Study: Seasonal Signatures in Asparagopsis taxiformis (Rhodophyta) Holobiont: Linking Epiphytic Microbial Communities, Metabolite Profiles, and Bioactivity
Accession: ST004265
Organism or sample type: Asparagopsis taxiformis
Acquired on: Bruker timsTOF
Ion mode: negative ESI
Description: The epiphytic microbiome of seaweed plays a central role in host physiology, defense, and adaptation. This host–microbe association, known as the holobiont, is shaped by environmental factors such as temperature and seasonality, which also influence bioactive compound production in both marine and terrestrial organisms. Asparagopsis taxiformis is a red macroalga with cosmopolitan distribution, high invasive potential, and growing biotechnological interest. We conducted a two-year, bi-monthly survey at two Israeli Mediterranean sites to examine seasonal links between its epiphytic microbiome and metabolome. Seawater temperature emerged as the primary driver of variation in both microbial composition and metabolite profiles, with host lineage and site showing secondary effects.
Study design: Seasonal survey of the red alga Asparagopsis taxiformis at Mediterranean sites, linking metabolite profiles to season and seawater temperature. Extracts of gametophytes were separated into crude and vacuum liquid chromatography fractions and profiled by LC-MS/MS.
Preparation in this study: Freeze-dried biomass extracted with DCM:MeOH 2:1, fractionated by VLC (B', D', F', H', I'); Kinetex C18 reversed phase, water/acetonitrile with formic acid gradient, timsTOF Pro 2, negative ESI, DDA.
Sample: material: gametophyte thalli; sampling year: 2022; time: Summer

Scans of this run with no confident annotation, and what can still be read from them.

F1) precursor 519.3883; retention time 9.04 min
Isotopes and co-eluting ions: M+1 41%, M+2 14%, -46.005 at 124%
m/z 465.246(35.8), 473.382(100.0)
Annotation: Ion formula C28H55O8-; adduct and structure open. This scan alone may not settle the call.

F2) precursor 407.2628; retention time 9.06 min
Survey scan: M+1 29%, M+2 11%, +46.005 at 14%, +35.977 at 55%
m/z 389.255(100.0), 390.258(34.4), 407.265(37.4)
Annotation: Tentative composition C24H39O3S-. This scan alone may not settle the call.

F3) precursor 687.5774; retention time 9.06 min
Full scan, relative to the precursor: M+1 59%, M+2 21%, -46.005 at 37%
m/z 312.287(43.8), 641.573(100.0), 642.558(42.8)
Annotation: Tentative composition C40H79O8-. This scan alone may not settle the call. Confidence 0.69.
Annotated peaks: 641.573 C39H77O6- (loss of CH2O2)

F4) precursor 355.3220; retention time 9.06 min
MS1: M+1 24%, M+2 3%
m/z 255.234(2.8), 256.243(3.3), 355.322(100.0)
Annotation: Ion formula C22H43O3-; adduct and structure open.

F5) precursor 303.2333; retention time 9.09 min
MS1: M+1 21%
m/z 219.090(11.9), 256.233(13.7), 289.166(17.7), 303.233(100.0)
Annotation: Tentative composition C20H31O2-. This scan alone may not settle the call.

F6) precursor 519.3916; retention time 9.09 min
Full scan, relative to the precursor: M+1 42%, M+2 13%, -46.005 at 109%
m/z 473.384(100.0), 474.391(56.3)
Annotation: Tentative composition C28H55O8-. Confidence 0.72.
Annotated peaks: 473.384 C27H53O6- (loss of CH2O2)

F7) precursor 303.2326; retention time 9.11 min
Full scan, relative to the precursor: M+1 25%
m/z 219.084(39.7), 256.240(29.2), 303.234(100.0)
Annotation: Tentative composition C20H31O2-.

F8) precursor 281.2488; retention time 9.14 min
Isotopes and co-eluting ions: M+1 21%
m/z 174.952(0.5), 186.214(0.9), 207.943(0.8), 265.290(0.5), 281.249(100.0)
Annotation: Ion formula C18H33O2-; adduct and structure open.

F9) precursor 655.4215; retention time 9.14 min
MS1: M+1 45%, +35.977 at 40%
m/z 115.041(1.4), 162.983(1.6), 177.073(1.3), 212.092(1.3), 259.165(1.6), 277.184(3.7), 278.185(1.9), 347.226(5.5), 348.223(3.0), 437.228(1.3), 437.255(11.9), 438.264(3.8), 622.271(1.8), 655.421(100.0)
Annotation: Tentative composition C39H59O8-. This scan alone may not settle the call.

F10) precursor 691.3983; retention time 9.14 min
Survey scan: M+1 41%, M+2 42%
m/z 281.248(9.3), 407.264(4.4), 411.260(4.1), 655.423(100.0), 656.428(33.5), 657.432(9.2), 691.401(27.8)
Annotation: [M+Cl]- of C39H60O8; best candidate, uncertain: CC(C)(C)c1cc(CCC(=O)OCC(CO)(CO)COC(=O)CCc2cc(C(C)(C)C)c(O)c(C(C)(C)C)c2)cc(C(C)(C)C)c1O. Another ion of the same compound would help confirm this. Confidence 0.66.
Annotated peaks: 691.401 precursor; 655.423 C39H59O8- (loss of HCl); 407.264 C20H39O8-; 281.248 C18H33O2-

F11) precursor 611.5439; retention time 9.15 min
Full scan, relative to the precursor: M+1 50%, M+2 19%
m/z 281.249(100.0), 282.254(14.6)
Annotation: Tentative formulas, best first: C41H71O3- (58% of fragment height).

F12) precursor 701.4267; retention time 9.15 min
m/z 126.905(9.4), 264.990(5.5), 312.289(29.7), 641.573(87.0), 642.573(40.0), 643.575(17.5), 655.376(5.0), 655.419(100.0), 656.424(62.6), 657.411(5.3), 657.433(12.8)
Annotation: Ion formula C40H61O10-; adduct and structure open. Another ion of the same compound would help confirm this. The spectrum may be mixed.

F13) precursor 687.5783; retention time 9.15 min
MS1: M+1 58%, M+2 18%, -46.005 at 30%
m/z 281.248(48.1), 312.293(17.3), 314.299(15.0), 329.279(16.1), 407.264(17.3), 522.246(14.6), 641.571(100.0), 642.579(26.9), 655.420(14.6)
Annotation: Tentative composition C40H79O8-. This scan alone may not settle the call. Confidence 0.89.
Annotated peaks: 641.571 C39H77O6- (loss of CH2O2); 407.264 C20H39O8-; 314.299 C23H38-•; 281.248 C18H33O2-

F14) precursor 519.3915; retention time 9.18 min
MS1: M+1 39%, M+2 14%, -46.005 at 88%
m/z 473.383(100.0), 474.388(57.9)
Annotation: Tentative composition C28H55O8-. Confidence 0.72.
Annotated peaks: 473.383 C27H53O6- (loss of CH2O2)

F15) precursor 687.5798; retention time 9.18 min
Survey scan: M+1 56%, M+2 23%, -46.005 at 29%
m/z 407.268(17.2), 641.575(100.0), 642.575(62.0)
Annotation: Tentative composition C40H79O8-. This scan alone may not settle the call. Confidence 0.89.
Annotated peaks: 641.575 C39H77O6- (loss of CH2O2)

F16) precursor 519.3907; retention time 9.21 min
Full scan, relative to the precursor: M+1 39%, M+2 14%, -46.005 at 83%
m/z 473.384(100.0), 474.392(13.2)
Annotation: Ion formula C28H55O8-; adduct and structure open. Confidence 0.97.
Annotated peaks: 473.384 C27H53O6- (loss of CH2O2)
